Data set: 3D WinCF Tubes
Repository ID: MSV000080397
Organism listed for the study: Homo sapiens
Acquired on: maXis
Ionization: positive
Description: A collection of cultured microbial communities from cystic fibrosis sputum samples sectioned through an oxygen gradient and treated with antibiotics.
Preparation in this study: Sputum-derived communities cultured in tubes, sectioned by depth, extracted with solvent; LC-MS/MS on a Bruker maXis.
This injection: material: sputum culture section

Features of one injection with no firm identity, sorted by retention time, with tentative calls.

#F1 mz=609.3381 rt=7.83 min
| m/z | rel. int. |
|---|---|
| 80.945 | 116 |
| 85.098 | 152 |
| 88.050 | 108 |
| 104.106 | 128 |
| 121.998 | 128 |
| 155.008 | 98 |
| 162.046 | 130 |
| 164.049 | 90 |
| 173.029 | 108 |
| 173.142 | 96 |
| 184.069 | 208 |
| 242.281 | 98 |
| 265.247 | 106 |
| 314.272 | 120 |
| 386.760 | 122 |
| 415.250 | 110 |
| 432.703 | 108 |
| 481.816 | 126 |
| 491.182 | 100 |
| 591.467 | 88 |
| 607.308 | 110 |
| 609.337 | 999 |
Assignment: By mass alone: 104.106 C5H14NO+. No confident formula. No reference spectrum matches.

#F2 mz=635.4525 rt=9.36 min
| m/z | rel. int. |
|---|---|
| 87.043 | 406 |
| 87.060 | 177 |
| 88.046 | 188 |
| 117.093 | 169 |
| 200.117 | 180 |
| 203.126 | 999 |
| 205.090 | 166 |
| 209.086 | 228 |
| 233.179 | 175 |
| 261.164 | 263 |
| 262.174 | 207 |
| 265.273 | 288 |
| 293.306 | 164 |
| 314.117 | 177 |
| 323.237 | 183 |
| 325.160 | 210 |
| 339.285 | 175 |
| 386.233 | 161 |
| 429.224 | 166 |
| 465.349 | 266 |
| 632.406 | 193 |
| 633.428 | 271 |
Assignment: By mass alone: 87.043 C4H7O2+. No confident formula. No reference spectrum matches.

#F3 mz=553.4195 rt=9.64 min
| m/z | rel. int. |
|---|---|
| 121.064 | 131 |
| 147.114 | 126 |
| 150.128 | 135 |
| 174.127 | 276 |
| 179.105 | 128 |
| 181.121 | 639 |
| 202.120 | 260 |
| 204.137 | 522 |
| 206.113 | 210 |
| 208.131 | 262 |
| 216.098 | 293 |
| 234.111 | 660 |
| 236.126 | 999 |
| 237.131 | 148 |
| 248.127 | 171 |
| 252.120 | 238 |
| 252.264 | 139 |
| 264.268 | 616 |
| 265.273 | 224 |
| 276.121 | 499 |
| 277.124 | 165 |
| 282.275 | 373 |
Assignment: By mass alone: 174.127 C12H16N+, 150.128 C10H16N+. Ranked ion formulas (unconfirmed): C31H57N2O6+ (score 0.23, explains 83%). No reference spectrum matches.

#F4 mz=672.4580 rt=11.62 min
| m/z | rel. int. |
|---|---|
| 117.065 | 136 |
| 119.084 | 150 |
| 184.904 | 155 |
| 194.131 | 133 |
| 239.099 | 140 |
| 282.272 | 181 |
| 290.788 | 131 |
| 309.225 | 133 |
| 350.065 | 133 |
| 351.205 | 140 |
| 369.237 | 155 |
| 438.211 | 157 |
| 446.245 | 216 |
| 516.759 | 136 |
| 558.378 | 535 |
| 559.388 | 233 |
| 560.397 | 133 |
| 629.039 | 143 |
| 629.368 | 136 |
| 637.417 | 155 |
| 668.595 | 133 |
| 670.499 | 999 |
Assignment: Losses from the precursor: H2O + NH3 to 637.417. By mass alone: 117.065 C4H9N2O2+. No confident formula. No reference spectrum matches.

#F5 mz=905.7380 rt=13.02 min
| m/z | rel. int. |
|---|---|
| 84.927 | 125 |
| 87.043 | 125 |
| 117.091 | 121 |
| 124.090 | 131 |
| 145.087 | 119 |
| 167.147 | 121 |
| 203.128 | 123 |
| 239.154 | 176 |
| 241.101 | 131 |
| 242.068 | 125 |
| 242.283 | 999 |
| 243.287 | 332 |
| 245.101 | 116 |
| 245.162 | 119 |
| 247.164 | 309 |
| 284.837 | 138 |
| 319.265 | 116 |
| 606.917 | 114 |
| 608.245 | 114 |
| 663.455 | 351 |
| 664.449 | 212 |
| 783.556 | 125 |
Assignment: By mass alone: 117.091 C6H13O2+, 87.043 C4H7O2+. No confident formula. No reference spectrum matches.
